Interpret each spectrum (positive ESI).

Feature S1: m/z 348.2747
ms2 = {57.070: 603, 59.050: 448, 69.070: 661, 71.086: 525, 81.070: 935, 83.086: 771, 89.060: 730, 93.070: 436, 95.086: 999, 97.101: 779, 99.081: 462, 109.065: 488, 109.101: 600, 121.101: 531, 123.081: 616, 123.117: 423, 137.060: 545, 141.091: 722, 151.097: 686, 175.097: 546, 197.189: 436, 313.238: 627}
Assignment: Ion formula probably C18H38NO5+. Confidence 0.66. Elutes at 3.8 min.
Annotated peaks: 57.070 C4H9+ | 59.050 C3H7O+ | 69.070 C5H9+ | 71.086 C5H11+ | 81.070 C6H9+ | 83.086 C6H11+ | 93.070 C7H9+ | 95.086 C7H11+ | 97.101 C7H13+ | 99.081 C6H11O+ | 109.065 C7H9O+ | 109.101 C8H13+ | 121.101 C9H13+ | 123.081 C8H11O+ | 123.117 C9H15+ | 137.060 C8H9O2+ | 141.091 C8H13O2+ | 151.097 C6H15O4+ | 175.097 C8H15O4+ | 197.189 C13H25O+ | 313.238 C18H33O4+

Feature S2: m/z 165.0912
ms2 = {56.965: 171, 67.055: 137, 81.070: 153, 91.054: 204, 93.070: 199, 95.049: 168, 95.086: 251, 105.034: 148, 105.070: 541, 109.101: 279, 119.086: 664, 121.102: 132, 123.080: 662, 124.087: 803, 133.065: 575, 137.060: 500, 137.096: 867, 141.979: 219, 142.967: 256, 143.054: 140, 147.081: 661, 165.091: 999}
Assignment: Mass differences fit H2O to 147.081, CO to 137.096, C2H2O to 123.080, CH2O2 to 119.086. Small ions: 121.102 C9H13+, 119.086 C9H11+, 109.101 C8H13+, 105.070 C8H9+, 95.086 C7H11+, 93.070 C7H9+, 91.054 C7H7+, 81.070 C6H9+, 67.055 C5H7+. No confident formula. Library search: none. Elutes at 1.7 min.

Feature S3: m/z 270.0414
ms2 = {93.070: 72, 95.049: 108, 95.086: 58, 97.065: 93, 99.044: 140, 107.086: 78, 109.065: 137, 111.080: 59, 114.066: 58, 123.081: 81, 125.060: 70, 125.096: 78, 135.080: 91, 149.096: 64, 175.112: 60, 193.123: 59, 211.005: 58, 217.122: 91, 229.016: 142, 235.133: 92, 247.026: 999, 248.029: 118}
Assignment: Small ions: 107.086 C8H11+, 95.086 C7H11+, 93.070 C7H9+. No confident formula. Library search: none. Elutes at 2.0 min.

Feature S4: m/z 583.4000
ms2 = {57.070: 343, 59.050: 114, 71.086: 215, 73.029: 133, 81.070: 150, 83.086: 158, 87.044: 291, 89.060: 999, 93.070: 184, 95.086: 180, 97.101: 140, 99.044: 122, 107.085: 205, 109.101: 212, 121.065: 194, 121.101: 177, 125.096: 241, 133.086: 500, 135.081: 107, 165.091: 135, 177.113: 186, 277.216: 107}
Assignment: Small ions: 121.101 C9H13+, 109.101 C8H13+, 107.085 C8H11+, 97.101 C7H13+, 95.086 C7H11+, 93.070 C7H9+, 89.060 C4H9O2+, 87.044 C4H7O2+, 83.086 C6H11+, 81.070 C6H9+, 73.029 C3H5O2+, 71.086 C5H11+, 59.050 C3H7O+, 57.070 C4H9+. No confident formula. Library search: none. Elutes at 4.1 min.

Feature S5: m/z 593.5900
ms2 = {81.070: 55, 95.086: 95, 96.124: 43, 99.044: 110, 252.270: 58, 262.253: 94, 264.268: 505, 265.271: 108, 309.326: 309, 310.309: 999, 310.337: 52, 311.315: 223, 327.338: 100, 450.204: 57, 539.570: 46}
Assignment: Small ions: 95.086 C7H11+, 81.070 C6H9+. No confident formula. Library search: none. Elutes at 6.2 min.

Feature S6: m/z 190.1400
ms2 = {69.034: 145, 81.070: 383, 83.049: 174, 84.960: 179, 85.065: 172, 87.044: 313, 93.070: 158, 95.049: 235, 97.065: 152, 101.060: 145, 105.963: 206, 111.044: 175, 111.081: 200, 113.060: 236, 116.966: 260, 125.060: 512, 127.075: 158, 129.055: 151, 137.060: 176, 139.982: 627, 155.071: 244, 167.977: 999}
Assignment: No confident formula. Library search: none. Elutes at 0.6 min.

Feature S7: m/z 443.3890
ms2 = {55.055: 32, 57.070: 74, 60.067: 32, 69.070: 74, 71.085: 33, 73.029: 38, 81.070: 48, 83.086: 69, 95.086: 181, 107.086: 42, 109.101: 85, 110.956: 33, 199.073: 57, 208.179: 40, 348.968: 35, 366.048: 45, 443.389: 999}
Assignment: Ion formula probably C30H51O2+. Confidence 0.87. Elutes at 5.8 min.
Structure candidates for C30H50O2 [M+H]+, most likely first: CC(C)CCCC(C)C1CCC2(C)C3CCC4C(C)(C)C(=O)C(O)=CC4(C)C3CCC12C: 16% | CC(C)CCCC(C)C1CCC2(C)C3CCC4C(C)(C)C(=O)CCC4(C)C3C3CC12CO3: 13% | gamma-Ergostenol acetate, CC(=O)OC1CCC2(C)C(CC=C3C2CCC2(C)C3CCC2C(C)CCC(C)C(C)C)C1: 8% | CC(C)CCCC(C)C1CCC2(C)C3CCC4C(C)(C)CCCC4(C)C3C3CC12C(=O)O3: 3% | none of these: 60%
Annotated peaks: 55.055 C4H7+ | 57.070 C4H9+ | 69.070 C5H9+ | 71.085 C5H11+ | 73.029 C3H5O2+ | 81.070 C6H9+ | 83.086 C6H11+ | 95.086 C7H11+ | 107.086 C8H11+ | 109.101 C8H13+ | 443.389 C30H51O2+ precursor

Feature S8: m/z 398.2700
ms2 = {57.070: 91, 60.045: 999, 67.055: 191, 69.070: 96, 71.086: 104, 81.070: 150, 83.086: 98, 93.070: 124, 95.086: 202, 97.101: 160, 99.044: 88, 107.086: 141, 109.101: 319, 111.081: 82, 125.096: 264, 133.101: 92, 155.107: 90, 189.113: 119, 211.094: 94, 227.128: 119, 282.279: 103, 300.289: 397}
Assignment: Tentatively the lipid SPBP 18:0;O3 (C18H40NO6P, [M+H]+). Confidence 0.57. Elutes at 3.6 min.
Annotated peaks: 57.070 C4H9+ | 60.045 C2H6NO+ | 67.055 C5H7+ | 69.070 C5H9+ | 71.086 C5H11+ | 81.070 C6H9+ | 83.086 C6H11+ | 93.070 C7H9+ | 95.086 C7H11+ | 97.101 C7H13+ | 99.044 C5H7O2+ | 107.086 C8H11+ | 109.101 C8H13+ | 111.081 C7H11O+ | 125.096 C8H13O+ | 133.101 C10H13+ | 155.107 C9H15O2+ | 300.289 C18H38NO2+

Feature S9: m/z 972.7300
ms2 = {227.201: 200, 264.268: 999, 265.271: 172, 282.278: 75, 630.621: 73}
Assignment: Probably Hex2Cer 42:2;O2, C54H101NO13, as [M+H]+. Confidence 0.81. Elutes at 6.2 min.
Annotated peaks: 227.201 C14H27O2+ | 264.268 C18H34N+ | 282.278 C18H36NO+ | 630.621 C42H80NO2+

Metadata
Species: Homo sapiens
MS platform: Q Exactive
Run details: material: feces; method: C18 reverse phase, positive ESI, Q Exactive; time: day 6; extract: ethanol-water (9:1)
Keywords: SEED, untargeted metabolomics, fecal
Repository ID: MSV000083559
